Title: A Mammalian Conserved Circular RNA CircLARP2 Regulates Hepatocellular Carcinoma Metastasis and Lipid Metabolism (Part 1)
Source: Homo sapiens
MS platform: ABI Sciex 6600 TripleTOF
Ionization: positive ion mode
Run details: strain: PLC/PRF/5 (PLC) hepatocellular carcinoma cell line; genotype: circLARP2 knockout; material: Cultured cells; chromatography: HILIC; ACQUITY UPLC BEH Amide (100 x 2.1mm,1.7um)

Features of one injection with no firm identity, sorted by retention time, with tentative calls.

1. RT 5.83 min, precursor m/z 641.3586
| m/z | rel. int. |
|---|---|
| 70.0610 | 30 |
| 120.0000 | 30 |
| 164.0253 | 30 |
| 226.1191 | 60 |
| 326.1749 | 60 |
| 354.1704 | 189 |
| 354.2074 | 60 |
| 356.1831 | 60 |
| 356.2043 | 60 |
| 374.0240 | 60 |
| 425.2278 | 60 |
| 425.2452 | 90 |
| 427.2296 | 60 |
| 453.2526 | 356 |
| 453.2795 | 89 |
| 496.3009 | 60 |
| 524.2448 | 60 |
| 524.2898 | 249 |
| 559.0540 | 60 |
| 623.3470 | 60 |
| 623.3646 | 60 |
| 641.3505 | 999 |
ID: Mass differences fit H2O to 623.3470. Formula candidates: C39H49N2O6+ (score 0.13, explains 84%). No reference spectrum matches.

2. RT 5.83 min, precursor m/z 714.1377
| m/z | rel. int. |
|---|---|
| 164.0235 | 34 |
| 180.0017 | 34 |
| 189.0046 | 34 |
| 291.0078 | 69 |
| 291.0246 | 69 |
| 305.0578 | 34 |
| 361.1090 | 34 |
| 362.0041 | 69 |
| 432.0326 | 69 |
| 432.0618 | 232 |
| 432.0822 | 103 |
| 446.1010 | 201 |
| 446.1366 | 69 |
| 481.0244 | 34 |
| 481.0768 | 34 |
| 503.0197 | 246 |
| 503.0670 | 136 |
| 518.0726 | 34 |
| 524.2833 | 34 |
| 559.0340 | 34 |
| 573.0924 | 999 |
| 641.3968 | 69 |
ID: Formula candidates: C36H29NO13P+ (score 0.20, explains 90%). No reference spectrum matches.

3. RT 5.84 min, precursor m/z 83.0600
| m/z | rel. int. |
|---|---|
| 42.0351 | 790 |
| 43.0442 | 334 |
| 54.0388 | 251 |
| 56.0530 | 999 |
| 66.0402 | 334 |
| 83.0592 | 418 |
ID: Composition C4H7N2+; not identified further. May be an in-source fragment. Much of the strong signal is not assigned to this ion.

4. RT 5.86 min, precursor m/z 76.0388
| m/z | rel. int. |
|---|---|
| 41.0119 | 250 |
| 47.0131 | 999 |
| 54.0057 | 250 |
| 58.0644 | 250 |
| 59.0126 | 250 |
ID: Composition C2H6NO2+; not identified further. Estimated probability 0.99.
Peaks:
  59.0126 C2H3O2+
  47.0131 CH3O2+

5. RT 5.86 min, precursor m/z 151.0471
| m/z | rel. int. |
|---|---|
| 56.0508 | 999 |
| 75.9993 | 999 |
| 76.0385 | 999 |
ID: Composition C5H8N2NaO2+; not identified further. Another ion of the same compound would help confirm this. Estimated probability 0.93.
Peaks:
  76.0385 C2H6NO2+
  56.0508 C3H6N+

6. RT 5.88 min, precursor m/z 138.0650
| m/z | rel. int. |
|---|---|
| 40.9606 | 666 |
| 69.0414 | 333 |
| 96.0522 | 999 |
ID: Best ion formula, uncertain: C6H8N3O+. Another ion of the same compound would help confirm this. Much of the strong signal is not assigned to this ion.

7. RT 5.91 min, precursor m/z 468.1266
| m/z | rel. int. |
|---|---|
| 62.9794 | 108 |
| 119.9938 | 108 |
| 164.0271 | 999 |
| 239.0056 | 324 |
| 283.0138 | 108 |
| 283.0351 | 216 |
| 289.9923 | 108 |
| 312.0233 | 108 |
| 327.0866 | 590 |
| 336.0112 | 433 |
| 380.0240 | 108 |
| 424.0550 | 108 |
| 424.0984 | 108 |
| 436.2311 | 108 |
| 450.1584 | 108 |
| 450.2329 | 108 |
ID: Formula: undetermined. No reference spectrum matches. The spectrum may be mixed.

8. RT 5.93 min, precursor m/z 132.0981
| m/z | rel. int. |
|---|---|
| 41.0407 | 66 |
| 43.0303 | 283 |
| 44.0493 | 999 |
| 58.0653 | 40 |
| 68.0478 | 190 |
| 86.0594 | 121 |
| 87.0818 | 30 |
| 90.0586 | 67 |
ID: Fragments with one fitting formula: 86.0594 C4H8NO+. Formula: undetermined. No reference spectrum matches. The spectrum may be mixed.

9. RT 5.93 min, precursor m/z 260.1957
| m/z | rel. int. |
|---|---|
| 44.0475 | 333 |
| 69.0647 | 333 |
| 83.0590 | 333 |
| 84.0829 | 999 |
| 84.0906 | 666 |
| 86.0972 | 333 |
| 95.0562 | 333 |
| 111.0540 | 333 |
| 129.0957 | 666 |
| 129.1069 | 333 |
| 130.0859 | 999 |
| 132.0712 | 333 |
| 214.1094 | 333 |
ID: Best ion formula, uncertain: C12H26N3O3+. This spectrum alone may not be enough to confirm it. Much of the strong signal is not assigned to this ion.

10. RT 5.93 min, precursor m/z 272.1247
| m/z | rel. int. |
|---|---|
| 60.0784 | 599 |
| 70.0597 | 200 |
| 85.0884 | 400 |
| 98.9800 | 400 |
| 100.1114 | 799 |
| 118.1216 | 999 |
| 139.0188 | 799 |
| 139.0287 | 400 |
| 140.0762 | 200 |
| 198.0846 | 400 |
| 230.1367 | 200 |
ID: Best ion formula, uncertain: C9H23NO6P+. This scan alone may not settle the call. Estimated probability 0.89.
Peaks:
  118.1216 C6H16NO+
  100.1114 C6H14N+

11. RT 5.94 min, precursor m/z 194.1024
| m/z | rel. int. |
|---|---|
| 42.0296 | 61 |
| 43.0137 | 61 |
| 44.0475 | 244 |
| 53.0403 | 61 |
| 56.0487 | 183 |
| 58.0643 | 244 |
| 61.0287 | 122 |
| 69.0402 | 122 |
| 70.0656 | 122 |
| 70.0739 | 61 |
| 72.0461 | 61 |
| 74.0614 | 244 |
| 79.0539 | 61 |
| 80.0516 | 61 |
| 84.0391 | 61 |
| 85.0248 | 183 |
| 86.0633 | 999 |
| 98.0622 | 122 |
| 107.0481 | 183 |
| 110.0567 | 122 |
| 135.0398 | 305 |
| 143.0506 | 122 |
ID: Best ion formula, uncertain: C7H16NO5+. Much of the strong signal is not assigned to this ion.

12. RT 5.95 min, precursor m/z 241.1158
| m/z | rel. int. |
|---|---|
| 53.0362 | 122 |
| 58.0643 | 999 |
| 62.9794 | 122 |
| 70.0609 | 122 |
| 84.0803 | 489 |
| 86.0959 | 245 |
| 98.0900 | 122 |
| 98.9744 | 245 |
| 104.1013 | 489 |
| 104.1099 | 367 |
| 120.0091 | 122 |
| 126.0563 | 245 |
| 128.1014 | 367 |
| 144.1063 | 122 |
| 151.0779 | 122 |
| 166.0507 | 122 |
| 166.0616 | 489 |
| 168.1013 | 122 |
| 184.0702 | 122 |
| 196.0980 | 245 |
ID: Composition C9H18N2NaO4+; not identified further. Another ion of the same compound would help confirm this. The spectrum may be mixed.

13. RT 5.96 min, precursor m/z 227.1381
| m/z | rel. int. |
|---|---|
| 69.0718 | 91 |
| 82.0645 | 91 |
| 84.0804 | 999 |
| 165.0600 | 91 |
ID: Best ion formula, uncertain: C11H19N2O3+. Estimated probability 0.59.
Chance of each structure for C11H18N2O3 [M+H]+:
  CC1(O)CC(NN2CCCCC2)=C(O)C1=O 0.12
  not listed 0.88
Peaks:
  84.0804 C5H10N+
  82.0645 C5H8N+

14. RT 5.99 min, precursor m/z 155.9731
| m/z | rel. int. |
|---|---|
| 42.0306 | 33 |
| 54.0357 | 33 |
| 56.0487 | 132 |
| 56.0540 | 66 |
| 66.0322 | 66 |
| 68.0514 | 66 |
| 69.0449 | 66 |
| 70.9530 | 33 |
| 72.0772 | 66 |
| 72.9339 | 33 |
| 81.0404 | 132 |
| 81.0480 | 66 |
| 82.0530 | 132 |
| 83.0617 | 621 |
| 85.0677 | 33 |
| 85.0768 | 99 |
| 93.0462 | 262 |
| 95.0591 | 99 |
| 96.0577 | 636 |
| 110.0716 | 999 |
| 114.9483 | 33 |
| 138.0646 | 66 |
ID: Formula: undetermined. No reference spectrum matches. The spectrum may be mixed.

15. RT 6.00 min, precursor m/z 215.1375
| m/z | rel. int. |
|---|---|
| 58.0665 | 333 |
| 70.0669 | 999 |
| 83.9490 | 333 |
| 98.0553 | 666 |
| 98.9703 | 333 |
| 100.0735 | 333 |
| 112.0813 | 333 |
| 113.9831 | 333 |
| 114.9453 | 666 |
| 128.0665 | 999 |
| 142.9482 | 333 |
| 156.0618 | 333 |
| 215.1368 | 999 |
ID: Best ion formula, uncertain: C10H19N2O3+. This scan alone may not settle the call. Much of the strong signal is not assigned to this ion.

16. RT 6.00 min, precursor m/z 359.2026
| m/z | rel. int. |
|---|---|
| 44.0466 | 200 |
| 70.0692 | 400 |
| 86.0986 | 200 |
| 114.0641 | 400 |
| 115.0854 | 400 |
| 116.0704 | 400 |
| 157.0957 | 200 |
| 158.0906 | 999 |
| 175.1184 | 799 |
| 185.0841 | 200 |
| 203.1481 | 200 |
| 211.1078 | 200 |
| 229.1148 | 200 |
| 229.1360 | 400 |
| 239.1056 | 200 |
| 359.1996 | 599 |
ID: Fragments with one fitting formula: 116.0704 C5H10NO2+, 115.0854 C5H11N2O+. Formula: undetermined. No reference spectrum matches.

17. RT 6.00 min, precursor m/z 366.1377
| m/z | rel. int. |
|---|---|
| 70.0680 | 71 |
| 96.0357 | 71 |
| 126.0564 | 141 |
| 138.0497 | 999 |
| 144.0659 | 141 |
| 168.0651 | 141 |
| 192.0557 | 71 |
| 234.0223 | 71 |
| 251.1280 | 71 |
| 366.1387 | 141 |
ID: Composition C14H24NO10+; not identified further. This scan alone may not settle the call. Much of the strong signal is not assigned to this ion.

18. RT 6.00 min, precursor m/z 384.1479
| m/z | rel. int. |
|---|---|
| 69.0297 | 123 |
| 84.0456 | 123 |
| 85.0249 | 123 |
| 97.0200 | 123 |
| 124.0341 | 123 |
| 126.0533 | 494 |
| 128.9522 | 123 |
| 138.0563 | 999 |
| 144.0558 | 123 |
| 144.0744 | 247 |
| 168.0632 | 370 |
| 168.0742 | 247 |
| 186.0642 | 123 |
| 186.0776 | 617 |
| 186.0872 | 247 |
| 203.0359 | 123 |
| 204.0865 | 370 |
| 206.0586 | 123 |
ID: Composition C14H26NO11+; not identified further. This scan alone may not settle the call.

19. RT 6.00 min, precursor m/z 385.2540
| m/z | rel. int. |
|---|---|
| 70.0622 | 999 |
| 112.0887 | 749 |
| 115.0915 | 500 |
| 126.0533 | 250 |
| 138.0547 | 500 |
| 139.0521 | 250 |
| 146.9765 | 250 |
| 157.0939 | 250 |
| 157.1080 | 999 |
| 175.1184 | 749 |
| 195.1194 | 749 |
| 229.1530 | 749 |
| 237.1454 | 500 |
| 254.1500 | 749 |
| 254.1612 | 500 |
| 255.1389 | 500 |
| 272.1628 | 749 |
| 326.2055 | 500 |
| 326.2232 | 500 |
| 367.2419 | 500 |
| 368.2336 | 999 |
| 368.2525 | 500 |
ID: Best ion formula, uncertain: C17H33N6O4+. This scan alone may not settle the call. Estimated probability 0.79.
Chance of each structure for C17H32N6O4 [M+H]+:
  leucylprolylarginine, CC(C)CC(N)C(=O)N1CCCC1C(=O)NC(CCCN=C(N)N)C(=O)O 0.05
  Pro-Arg-Ile, CCC(C)C(NC(=O)C(CCCN=C(N)N)NC(=O)C1CCCN1)C(=O)O 0.04
  Pro-Leu-Arg, CC(C)CC(NC(=O)C1CCCN1)C(=O)NC(CCCN=C(N)N)C(=O)O 0.04
  Ile-Pro-Arg, CCC(C)C(N)C(=O)N1CCCC1C(=O)NC(CCCN=C(N)N)C(=O)O 0.03
  not listed 0.84
Peaks:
  367.2419 C17H31N6O3+
  326.2055 C16H28N3O4+
  254.1612 C11H20N5O2+
  254.1500 C12H20N3O3+
  237.1454 C10H17N6O+
  175.1184 C6H15N4O2+
  157.1080 C6H13N4O+
  138.0547 C7H8NO2+

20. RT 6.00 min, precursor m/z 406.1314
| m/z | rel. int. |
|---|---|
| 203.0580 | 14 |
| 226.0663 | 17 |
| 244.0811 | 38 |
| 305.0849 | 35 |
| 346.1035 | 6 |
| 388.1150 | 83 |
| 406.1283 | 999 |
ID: Composition C14H25NNaO11+; not identified further. Likely class: Organooxygen compounds. Estimated probability 0.99.
Peaks:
  406.1283 C14H25NNaO11+ precursor
  244.0811 C10H14NO6+
  226.0663 C8H13NNaO5+

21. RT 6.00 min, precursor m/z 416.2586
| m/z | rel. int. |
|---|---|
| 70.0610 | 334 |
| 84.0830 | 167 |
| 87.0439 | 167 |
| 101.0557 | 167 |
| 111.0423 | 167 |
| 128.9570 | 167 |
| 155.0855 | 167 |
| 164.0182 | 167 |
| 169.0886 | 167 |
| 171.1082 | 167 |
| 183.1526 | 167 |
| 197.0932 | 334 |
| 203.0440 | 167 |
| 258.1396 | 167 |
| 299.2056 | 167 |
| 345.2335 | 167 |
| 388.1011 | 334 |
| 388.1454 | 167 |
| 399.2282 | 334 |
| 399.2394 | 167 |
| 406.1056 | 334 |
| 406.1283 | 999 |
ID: Fragments with one fitting formula: 155.0855 C12H11+, 87.0439 C4H7O2+. Formula: undetermined. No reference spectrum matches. The spectrum may be mixed.

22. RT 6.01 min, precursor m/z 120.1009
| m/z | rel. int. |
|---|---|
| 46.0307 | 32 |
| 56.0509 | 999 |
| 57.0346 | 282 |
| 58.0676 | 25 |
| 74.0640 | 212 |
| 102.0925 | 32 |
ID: Likely formula C5H13NO2 ([M+H]+, ion C5H14NO2+). This scan alone may not settle the call. Estimated probability 0.91. The spectrum may be mixed.
Chance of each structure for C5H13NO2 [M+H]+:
  2-(ethylamino)propane-1,1-diol, CCNC(C)C(O)O 0.31
  not listed 0.69
Peaks:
  57.0346 C3H5O+
  56.0509 C3H6N+
